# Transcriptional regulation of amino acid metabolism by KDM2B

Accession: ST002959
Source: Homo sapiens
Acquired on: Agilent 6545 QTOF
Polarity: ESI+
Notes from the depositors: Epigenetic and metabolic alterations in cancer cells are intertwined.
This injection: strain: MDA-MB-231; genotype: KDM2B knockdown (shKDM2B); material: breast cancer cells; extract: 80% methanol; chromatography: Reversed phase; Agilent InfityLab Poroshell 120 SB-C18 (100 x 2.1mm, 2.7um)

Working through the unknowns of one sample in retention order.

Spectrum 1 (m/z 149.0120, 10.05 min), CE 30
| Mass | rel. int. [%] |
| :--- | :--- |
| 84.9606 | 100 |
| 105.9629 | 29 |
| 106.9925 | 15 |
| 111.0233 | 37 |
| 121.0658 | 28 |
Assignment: Likely calcium adduct ion: CaC3H9O4+.

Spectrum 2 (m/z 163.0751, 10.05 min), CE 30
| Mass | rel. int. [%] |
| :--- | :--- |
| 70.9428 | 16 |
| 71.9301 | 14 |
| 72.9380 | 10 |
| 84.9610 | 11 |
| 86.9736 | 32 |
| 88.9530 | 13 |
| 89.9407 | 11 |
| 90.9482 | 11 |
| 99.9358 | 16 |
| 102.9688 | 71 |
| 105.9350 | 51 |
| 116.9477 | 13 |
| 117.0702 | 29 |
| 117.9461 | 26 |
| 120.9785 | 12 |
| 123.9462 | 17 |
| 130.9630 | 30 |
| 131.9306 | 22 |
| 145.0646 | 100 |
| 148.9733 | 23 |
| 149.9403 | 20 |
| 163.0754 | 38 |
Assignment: Ion C10H11O2+, likely [M+H]+ of C10H10O2; structure open. Much of the strong signal is not assigned to this ion.

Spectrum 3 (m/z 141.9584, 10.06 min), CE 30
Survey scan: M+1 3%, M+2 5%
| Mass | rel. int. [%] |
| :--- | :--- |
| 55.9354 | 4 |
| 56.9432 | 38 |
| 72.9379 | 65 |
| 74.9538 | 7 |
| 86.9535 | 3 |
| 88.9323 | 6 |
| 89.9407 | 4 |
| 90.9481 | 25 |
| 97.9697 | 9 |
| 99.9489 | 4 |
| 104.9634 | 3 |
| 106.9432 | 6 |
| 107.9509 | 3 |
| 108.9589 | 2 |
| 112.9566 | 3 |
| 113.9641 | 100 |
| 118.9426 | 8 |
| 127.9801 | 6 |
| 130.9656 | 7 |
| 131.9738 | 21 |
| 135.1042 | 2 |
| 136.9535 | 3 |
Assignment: Reads as inorganic or metal-containing ion.

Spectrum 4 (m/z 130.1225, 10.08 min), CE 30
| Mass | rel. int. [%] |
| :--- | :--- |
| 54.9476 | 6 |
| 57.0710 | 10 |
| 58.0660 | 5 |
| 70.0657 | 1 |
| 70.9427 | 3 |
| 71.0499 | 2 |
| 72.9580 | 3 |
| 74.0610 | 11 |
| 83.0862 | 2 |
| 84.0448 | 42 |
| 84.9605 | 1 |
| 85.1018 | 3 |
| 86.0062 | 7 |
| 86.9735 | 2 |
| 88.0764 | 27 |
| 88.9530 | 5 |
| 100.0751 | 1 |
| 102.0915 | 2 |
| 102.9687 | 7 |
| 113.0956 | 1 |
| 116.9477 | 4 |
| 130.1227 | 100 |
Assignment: Composition C7H16NO+; not identified further.

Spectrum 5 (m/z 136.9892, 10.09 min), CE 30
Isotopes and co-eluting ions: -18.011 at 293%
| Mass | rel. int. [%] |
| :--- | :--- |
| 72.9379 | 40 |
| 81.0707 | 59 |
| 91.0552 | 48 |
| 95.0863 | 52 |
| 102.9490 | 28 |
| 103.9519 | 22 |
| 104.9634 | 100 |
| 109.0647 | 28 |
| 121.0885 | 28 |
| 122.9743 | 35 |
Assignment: Likely iron adduct ion: FeC2H9O3+.

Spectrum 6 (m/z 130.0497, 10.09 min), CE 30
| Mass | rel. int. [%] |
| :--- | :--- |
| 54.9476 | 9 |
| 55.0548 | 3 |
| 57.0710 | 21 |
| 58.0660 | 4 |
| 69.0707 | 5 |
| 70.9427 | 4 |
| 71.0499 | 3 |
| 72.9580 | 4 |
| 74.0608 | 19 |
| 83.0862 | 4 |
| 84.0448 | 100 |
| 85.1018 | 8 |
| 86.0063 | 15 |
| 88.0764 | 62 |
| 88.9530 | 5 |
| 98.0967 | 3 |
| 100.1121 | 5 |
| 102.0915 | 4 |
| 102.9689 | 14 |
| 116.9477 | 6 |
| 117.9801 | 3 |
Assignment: Ion C5H8NO3+, likely [M+H]+ of C5H7NO3; structure open.
Fragment ions: 84.0448 C4H6NO+ (CH2O2 lost); 74.0608 C3H8NO+ (C2O2 lost)

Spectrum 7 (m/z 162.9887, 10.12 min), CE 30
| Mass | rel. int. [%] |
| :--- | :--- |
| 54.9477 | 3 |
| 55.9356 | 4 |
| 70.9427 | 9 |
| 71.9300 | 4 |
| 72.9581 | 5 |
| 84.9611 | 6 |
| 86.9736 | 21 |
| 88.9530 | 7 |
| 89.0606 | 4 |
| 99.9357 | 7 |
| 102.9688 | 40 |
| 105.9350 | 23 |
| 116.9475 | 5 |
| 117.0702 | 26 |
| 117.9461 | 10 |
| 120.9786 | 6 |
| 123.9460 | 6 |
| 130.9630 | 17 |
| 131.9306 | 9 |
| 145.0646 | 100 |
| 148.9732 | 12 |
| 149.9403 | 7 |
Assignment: Reads as inorganic or metal-containing ion.

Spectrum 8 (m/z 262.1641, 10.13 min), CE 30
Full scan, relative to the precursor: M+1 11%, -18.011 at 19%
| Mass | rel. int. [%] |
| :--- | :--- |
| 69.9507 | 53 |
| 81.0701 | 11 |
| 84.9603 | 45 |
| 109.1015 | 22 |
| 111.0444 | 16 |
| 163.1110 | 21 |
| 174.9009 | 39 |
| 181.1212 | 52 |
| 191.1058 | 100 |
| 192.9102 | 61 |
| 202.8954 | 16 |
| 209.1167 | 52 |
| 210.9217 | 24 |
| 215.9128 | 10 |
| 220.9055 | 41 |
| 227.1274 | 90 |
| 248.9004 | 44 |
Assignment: Ion C12H24NO5+, likely [M+NH4]+ of C12H20O5; structure open.

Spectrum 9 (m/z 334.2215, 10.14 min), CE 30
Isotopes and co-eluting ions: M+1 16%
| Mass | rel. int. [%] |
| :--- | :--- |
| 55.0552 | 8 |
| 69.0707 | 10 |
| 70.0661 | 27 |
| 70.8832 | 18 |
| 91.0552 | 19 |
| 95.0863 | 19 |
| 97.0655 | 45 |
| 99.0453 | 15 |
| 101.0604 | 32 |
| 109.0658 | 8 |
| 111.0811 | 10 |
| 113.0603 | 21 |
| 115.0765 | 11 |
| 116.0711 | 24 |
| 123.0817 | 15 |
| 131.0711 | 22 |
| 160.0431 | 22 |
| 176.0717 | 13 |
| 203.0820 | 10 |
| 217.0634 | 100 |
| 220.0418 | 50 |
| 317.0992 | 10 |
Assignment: Composition C16H32NO6+; not identified further. This scan alone may not settle the call.
Fragment ions: 176.0717 C10H10NO2+ (C6H22O4 lost); 131.0711 C6H11O3+; 123.0817 C8H11O+; 115.0765 C6H11O2+; 113.0603 C6H9O2+; 111.0811 C7H11O+; 109.0658 C7H9O+; 101.0604 C5H9O2+; 99.0453 C5H7O2+; 97.0655 C6H9O+; 95.0863 C7H11+; 91.0552 C7H7+; 69.0707 C5H9+; 55.0552 C4H7+

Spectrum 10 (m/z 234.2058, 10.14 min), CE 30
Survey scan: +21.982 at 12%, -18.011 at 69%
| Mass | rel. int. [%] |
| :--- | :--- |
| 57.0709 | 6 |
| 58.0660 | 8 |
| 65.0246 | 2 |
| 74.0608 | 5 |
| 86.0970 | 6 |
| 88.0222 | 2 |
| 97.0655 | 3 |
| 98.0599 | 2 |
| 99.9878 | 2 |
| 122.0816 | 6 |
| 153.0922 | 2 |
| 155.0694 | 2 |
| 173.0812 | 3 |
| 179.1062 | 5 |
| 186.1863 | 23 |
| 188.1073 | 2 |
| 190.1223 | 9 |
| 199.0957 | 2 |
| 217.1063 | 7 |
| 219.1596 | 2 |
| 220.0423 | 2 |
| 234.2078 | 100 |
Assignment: Composition C12H28NO3+; not identified further. This scan alone may not settle the call.
Fragment ions: 234.2078 precursor; 186.1863 C11H24NO+ (CH4O2 lost); 122.0816 C4H12NO3+ (C8H16 lost); 98.0599 C5H8NO+ (C7H20O2 lost); 97.0655 C6H9O+ (C6H19NO2 lost); 86.0970 C5H12N+ (C7H16O3 lost); 74.0608 C3H8NO+ (C9H20O2 lost); 58.0660 C3H8N+ (C9H20O3 lost); 57.0709 C4H9+ (C8H19NO3 lost)

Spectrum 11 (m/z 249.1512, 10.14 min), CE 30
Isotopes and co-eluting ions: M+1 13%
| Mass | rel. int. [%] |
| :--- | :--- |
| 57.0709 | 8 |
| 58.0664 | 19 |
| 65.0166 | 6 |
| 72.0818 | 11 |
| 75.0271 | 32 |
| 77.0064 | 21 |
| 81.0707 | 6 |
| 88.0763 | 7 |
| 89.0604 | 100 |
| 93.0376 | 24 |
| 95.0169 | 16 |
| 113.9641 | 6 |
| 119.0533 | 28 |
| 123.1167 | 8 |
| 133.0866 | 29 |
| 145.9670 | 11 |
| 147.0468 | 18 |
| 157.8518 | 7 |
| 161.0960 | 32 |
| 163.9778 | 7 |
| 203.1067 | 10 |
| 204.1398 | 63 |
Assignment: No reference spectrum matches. Formula: undetermined. By mass alone: 133.0866 C6H13O3+, 89.0604 C4H9O2+, 81.0707 C6H9+. Often a marker: 133.0866 (polyethylene glycol unit), 89.0604 (polyethylene glycol unit); isomers are possible.

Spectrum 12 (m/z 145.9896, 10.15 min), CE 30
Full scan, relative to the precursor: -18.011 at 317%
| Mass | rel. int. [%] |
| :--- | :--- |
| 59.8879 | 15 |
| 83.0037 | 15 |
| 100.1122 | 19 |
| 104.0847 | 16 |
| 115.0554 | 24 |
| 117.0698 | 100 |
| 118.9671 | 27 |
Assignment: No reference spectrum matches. Formula: undetermined.

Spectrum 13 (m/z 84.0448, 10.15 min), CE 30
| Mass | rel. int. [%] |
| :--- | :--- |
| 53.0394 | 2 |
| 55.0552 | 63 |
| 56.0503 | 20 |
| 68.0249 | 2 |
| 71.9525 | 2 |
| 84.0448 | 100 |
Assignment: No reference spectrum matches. Formula: undetermined. Neutral losses: CO to 56.0503. By mass alone: 56.0503 C3H6N+.

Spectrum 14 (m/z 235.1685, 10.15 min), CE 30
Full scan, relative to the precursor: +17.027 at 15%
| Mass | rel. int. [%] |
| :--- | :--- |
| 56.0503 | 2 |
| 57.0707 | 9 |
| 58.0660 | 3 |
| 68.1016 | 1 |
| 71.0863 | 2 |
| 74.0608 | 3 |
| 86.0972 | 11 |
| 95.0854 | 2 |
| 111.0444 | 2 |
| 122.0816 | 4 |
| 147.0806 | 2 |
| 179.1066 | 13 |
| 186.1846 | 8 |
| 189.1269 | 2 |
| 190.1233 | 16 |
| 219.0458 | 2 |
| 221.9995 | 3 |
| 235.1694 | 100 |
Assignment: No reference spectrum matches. Formula: undetermined. Neutral losses: C2H6O to 189.1269, C4H8 to 179.1066. By mass alone: 111.0444 C6H7O2+, 95.0854 C7H11+, 86.0972 C5H12N+, 71.0863 C5H11+, 58.0660 C3H8N+, 57.0707 C4H9+, 56.0503 C3H6N+. Often a marker: 86.0972 (leucine or isoleucine immonium); isomers are possible.

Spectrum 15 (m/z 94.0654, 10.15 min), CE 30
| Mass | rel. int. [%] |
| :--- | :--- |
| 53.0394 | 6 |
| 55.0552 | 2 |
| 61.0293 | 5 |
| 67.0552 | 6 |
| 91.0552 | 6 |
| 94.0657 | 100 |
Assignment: Best ion formula, uncertain: C6H8N+.
Fragment ions: 94.0657 precursor; 67.0552 C5H7+ (HCN lost); 55.0552 C4H7+ (C2HN lost); 53.0394 C4H5+ (C2H3N lost)

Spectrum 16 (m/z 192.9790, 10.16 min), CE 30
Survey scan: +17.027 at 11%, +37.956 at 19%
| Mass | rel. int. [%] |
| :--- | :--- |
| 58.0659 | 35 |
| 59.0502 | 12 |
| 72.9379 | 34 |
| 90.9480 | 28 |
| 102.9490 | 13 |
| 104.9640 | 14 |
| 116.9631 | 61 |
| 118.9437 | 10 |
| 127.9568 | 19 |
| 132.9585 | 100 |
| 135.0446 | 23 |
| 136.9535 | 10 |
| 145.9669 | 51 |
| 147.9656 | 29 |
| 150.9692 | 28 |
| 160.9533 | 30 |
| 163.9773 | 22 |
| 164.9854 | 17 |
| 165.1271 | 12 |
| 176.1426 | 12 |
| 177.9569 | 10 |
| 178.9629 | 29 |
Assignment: Reads as inorganic or metal-containing ion.

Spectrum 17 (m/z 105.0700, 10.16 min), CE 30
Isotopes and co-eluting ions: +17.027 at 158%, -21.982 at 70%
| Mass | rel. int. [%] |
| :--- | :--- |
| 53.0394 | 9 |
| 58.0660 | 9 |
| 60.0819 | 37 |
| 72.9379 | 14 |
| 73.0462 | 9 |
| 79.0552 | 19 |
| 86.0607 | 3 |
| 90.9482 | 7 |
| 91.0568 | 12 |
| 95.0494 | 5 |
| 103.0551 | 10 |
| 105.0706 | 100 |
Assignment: Best ion formula, uncertain: C8H9+.

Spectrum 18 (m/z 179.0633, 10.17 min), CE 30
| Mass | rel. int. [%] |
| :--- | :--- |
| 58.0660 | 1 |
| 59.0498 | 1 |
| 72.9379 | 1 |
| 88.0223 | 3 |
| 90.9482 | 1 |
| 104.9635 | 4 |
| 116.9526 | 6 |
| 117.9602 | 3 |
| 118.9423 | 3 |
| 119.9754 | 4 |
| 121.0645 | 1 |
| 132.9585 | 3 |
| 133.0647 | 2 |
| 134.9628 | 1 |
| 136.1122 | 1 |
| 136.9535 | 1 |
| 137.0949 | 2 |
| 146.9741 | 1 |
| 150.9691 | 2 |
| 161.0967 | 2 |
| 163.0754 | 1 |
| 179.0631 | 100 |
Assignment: Reads as inorganic or metal-containing ion. This scan alone may not settle the call.

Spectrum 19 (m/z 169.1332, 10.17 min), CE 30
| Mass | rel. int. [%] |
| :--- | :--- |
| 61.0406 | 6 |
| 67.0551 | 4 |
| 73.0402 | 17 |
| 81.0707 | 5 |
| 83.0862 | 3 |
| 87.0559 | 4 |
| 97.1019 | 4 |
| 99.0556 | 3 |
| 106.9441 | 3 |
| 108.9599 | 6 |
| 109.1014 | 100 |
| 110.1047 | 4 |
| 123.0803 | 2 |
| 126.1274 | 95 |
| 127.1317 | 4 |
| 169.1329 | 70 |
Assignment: Ion C9H17N2O+, likely [M+H]+ of C9H16N2O; structure open.
Fragment ions: 169.1329 precursor; 126.1274 C8H16N+ (HNCO lost); 109.1014 C8H13+ (CH4N2O lost); 97.1019 C7H13+ (C2H4N2O lost); 87.0559 C3H7N2O+ (C6H10 lost); 81.0707 C6H9+ (C3H8N2O lost); 73.0402 C2H5N2O+ (C7H12 lost); 67.0551 C5H7+ (C4H10N2O lost)

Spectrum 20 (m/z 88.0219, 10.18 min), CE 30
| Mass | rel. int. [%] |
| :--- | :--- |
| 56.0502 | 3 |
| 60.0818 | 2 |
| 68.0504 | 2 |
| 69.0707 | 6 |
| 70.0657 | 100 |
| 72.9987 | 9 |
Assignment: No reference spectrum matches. Formula: undetermined.

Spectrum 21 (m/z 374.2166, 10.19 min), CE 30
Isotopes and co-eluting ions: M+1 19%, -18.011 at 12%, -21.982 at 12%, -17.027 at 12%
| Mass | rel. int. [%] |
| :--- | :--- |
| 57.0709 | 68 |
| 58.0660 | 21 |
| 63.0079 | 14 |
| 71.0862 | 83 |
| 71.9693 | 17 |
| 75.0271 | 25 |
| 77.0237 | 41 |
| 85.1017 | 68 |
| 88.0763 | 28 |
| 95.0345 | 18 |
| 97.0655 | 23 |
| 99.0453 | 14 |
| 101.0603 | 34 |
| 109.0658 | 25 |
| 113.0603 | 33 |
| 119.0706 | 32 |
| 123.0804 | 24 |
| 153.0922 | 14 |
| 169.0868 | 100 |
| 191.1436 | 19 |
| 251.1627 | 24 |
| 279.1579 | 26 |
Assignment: Best ion formula, uncertain: C18H32NO7+.
Fragment ions: 191.1436 C13H19O+ (C5H13NO6 lost); 169.0868 C9H13O3+; 153.0922 C9H13O2+; 123.0804 C8H11O+; 119.0706 C5H11O3+; 113.0603 C6H9O2+; 109.0658 C7H9O+; 101.0603 C5H9O2+; 99.0453 C5H7O2+; 97.0655 C6H9O+; 95.0345 C2H7O4+; 85.1017 C6H13+; 77.0237 C2H5O3+; 71.0862 C5H11+; 63.0079 CH3O3+; 57.0709 C4H9+

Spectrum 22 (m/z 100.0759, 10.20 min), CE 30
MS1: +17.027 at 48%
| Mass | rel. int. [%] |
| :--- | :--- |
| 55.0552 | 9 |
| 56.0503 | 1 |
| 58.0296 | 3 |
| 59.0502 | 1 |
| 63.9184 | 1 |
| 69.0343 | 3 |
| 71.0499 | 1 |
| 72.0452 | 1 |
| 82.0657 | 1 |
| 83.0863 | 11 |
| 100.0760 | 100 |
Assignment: Best ion formula, uncertain: C5H10NO+.
Fragment ions: 100.0760 precursor; 82.0657 C5H8N+ (H2O lost); 72.0452 C3H6NO+ (C2H4 lost); 71.0499 C4H7O+ (CH3N lost); 69.0343 C4H5O+ (CH5N lost); 59.0502 C3H7O+ (C2H3N lost); 58.0296 C2H4NO+ (C3H6 lost); 56.0503 C3H6N+ (C2H4O lost); 55.0552 C4H7+ (CH3NO lost)
